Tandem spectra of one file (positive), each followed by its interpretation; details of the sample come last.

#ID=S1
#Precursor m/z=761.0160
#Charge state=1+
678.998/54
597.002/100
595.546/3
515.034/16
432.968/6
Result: Reads as salt cluster ion (C18H27O18Na10+). A better scan would help confirm this. (p = 0.84). Elutes at 162 s.

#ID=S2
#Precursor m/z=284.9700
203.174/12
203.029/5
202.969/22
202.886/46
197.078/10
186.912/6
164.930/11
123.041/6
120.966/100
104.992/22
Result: Reads as inorganic or metal-containing ion. (p = 0.80). Elutes at 168 s.

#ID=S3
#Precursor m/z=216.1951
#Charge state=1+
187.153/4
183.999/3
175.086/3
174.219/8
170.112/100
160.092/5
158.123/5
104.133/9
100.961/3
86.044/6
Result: Best ion formula, uncertain: C12H26NO2+. A better scan would help confirm this. Much of the strong signal is not assigned to this ion. Elutes at 199 s.

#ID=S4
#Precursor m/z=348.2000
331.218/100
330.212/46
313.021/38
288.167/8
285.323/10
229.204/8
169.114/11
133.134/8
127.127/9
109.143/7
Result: Best ion formula, uncertain: C16H30NO7+. A better scan would help confirm this. Much of the strong signal is not assigned to this ion. Elutes at 201 s.

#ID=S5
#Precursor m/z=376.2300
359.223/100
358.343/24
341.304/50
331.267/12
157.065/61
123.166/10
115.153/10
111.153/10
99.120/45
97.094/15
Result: Best ion formula, uncertain: C18H34NO7+. A better scan would help confirm this. Much of the strong signal is not assigned to this ion. Elutes at 203 s.

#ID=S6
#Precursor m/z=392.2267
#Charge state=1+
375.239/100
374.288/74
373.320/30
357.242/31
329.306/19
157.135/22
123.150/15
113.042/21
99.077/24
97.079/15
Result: Unassigned. Elutes at 211 s.

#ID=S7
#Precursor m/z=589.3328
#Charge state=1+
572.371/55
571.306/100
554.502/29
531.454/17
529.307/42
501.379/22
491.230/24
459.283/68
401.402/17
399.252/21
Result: Best ion formula, uncertain: C31H50NaO9+. Much of the strong signal is not assigned to this ion. Elutes at 217 s.

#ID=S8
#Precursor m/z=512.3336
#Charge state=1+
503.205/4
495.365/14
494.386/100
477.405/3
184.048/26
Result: Ion formula C24H51NO8P+; adduct and structure open. A better scan would help confirm this. Much of the strong signal is not assigned to this ion. Elutes at 225 s.

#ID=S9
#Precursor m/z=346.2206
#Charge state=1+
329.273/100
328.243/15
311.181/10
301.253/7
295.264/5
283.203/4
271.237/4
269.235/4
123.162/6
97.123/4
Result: Ion formula C17H32NO6+; adduct and structure open. A better scan would help confirm this. Much of the strong signal is not assigned to this ion. Elutes at 239 s.

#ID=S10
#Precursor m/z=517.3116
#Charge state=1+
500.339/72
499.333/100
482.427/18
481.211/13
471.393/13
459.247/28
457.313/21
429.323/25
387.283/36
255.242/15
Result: Best ion formula, uncertain: C28H46NaO7+. A better scan would help confirm this. Much of the strong signal is not assigned to this ion. Elutes at 251 s.

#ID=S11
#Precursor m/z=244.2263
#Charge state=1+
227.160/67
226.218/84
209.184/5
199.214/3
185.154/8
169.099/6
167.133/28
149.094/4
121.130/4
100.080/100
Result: Best ion formula, uncertain: C14H30NO2+. A better scan would help confirm this. Much of the strong signal is not assigned to this ion. Elutes at 254 s.

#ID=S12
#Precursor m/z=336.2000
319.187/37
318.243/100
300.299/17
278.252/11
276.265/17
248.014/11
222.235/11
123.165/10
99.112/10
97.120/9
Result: Best ion formula, uncertain: C15H30NO7+. Another ion of the same compound would help confirm this. Much of the strong signal is not assigned to this ion. Elutes at 262 s.

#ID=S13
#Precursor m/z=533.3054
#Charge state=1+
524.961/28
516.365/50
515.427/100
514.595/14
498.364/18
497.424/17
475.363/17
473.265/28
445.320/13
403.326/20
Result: Ion formula C25H45N2O10+; adduct and structure open. Another ion of the same compound would help confirm this. Much of the strong signal is not assigned to this ion. Elutes at 292 s.

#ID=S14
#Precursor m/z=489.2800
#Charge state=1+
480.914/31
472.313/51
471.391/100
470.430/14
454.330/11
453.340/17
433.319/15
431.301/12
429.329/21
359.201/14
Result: Best ion formula, uncertain: C26H42NaO7+. A better scan would help confirm this. Much of the strong signal is not assigned to this ion. Elutes at 297 s.

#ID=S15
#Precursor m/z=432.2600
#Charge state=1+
133.086/39 "C6H13O3+"
131.070/28 "C6H11O3+"
127.075/28 "C7H11O2+"
123.080/43 "C8H11O+"
115.075/37 "C6H11O2+"
113.059/100 "C6H9O2+"
111.080/32 "C7H11O+"
101.059/30 "C5H9O2+"
99.044/63 "C5H7O2+"
97.064/77 "C6H9O+"
Result: Ion C21H38NO8+, likely [M+NH4]+ of C21H34O8; structure open. (p = 0.75). Elutes at 300 s.

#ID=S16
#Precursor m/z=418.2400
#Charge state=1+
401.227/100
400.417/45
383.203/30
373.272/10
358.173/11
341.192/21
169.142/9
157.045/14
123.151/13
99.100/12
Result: Losses from the precursor: H2O + NH3 to 383.203. Elutes at 312 s.

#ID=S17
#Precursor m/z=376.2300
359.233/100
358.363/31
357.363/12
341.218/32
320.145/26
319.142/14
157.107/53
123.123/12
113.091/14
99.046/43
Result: Best ion formula, uncertain: C18H34NO7+. A better scan would help confirm this. Much of the strong signal is not assigned to this ion. Elutes at 315 s.

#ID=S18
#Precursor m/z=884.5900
884.598/9 "C44H86NO16+ precursor"
277.215/77 "C18H29O2+"
233.189/45 "C16H25O+"
177.112/29 "C8H17O4+"
175.096/10 "C8H15O4+"
165.091/15 "C10H13O2+"
147.080/13 "C10H11O+"
133.086/100 "C6H13O3+"
131.070/15 "C6H11O3+"
121.064/11 "C8H9O+"
Result: Ion C44H86NO16+, likely [M+NH4]+ of C44H82O16; structure open. (p = 0.72). Elutes at 327 s.
Structure candidates for C44H82O16 [M+NH4]+, most likely first: 0.42 CC(C)(C)CC(C)(C)c1ccc(OCCOCCOCCOCCOCCOCCOCCOCCOCCOCCOCCOCCOCCOCCOCCO)cc1; 0.12 CCCCCCCCc1ccc(OCCOCCOCCOCCOCCOCCOCCOCCOCCOCCOCCOCCOCCOCCOCCO)cc1; 0.46 not listed

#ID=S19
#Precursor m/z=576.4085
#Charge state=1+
447.258/14 "C22H39O9+"
321.242/10
277.215/88 "C18H29O2+"
233.189/43 "C16H25O+"
209.117/16 "C12H17O3+"
177.112/26 "C8H17O4+"
165.091/39 "C10H13O2+"
147.080/13 "C10H11O+"
133.086/100 "C6H13O3+"
121.064/23 "C8H9O+"
Result: Tentatively Anapoe-X-114, CC(C)(C)CC(C)(C)c1ccc(OCCOCCOCCOCCOCCOCCOCCOCCO)cc1 (C30H54O9, [M+NH4]+). (p = 0.61). Elutes at 360 s.
Structure candidates for C30H54O9 [M+NH4]+, most likely first: 0.61 Anapoe-X-114, CC(C)(C)CC(C)(C)c1ccc(OCCOCCOCCOCCOCCOCCOCCOCCO)cc1; 0.39 not listed

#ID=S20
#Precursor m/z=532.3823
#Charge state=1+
431.234/23
403.231/32 "C20H35O8+ (piece *c1ccc(OCCOCCOCCOCCOCCOCCOCCO)cc1)"
375.171/28
277.215/90 "C18H29O2+ (piece *CCOCCOc1ccc(C(C)(C)CC(C)(C)C)cc1)"
233.189/48 "C16H25O+ (piece *CCOc1ccc(C(C)(C)CC(C)(C)C)cc1)"
209.117/28 "C12H17O3+"
177.112/29
165.090/53 "C10H13O2+"
133.086/100
121.064/34 "C8H9O+"
Result: Likely CC(C)(C)CC(C)(C)c1ccc(OCCOCCOCCOCCOCCOCCOCCO)cc1 (C28H50O8, [M+NH4]+). (p = 0.73). Elutes at 367 s.
Structure candidates for C28H50O8 [M+NH4]+, most likely first: 0.73 CC(C)(C)CC(C)(C)c1ccc(OCCOCCOCCOCCOCCOCCOCCO)cc1; 0.27 not listed

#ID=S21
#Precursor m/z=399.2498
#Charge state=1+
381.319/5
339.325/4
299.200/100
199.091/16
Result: Ion formula C18H40O7P+; adduct and structure open. A better scan would help confirm this. Elutes at 377 s.

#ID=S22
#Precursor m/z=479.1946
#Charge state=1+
479.192/16 "C21H37O8P2+ precursor"
353.187/19 "C19H30O4P+"
273.028/100 "C7H15O7P2+"
243.018/26 "C6H13O6P2+"
227.068/13
209.057/22 "C7H14O5P+"
179.047/29 "C6H12O4P+"
147.020/37 "C5H8O3P+"
127.015/47 "C2H8O4P+"
117.010/49
Result: Ion C21H37O8P2+, likely [M+H]+ of C21H36O8P2; structure open. (p = 0.81). Elutes at 397 s.
Structure candidates for C21H36O8P2 [M+H]+, most likely first: 0.13 COP(=O)(OC)OCC1(CO)COP(Oc2ccc(C(C)(C)C)cc2C(C)(C)C)OC1 (in silico); 0.87 not listed

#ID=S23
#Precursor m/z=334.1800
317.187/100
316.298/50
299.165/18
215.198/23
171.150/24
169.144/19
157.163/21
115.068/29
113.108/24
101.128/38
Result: Small ions: 169.144 C8H17N4+. Elutes at 422 s.

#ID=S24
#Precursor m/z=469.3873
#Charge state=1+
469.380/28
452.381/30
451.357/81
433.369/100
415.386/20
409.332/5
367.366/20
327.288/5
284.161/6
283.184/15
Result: Best ion formula, uncertain: C28H53O5+. A better scan would help confirm this. Much of the strong signal is not assigned to this ion. Elutes at 432 s.

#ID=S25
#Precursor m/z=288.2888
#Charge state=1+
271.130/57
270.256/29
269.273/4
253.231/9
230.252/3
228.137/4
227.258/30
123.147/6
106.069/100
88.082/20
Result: Best ion formula, uncertain: C17H38NO2+. Elutes at 444 s.

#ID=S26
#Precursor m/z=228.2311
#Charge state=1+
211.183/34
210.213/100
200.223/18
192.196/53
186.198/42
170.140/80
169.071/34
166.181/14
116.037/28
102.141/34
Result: Best ion formula, uncertain: C14H30NO+. Much of the strong signal is not assigned to this ion. Elutes at 459 s.

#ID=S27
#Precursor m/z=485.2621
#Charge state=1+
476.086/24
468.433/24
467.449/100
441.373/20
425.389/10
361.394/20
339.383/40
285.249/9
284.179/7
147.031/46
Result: Ion formula C23H43NaO7P+; adduct and structure open. A better scan would help confirm this. Elutes at 473 s.

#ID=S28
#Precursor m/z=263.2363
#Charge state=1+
263.236/100 "C18H31O+ precursor"
245.226/20 "C18H29+ (H2O lost)"
165.163/4 "C12H21+ (C6H10O lost)"
149.132/4 "C11H17+"
137.132/5 "C10H17+"
132.138/8
123.117/8 "C9H15+"
121.101/3 "C9H13+"
109.101/11 "C8H13+"
95.085/10 "C7H11+"
Result: Ion C18H31O+, likely [M+H-H2O]+ of C18H32O2; structure open. Likely class: Fatty Acyls. (p = 0.81). Elutes at 503 s.

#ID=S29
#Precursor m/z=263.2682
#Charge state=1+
245.226/35
161.132/7
149.132/7
137.132/9 "C10H17+"
132.138/100 "C7H18NO+"
123.117/15 "C9H15+"
121.101/7 "C9H13+"
109.101/23 "C8H13+"
104.992/7
95.085/20 "C7H11+"
Result: Best ion formula, uncertain: C14H35N2O2+. (p = 0.74). Elutes at 513 s.

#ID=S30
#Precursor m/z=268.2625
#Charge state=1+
268.263/100 "C17H34NO+ precursor"
251.237/28 "C17H31O+ (NH3 lost)"
233.226/33 "C17H29+ (H2O + NH3 lost)"
163.148/6
149.132/9
135.117/10 "C10H15+"
128.107/8 "C7H14NO+"
114.091/9 "C6H12NO+"
111.116/7 "C8H15+"
97.101/11 "C7H13+"
Result: Likely the lipid FA 17:1 amide (C17H33NO, [M+H]+). (p = 0.81). Elutes at 527 s.

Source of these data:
Species: Homo sapiens
MS platform: LTQ Velos ETD
This injection: material: blood plasma; method: LC-MS/MS lipidomics, positive mode
Title: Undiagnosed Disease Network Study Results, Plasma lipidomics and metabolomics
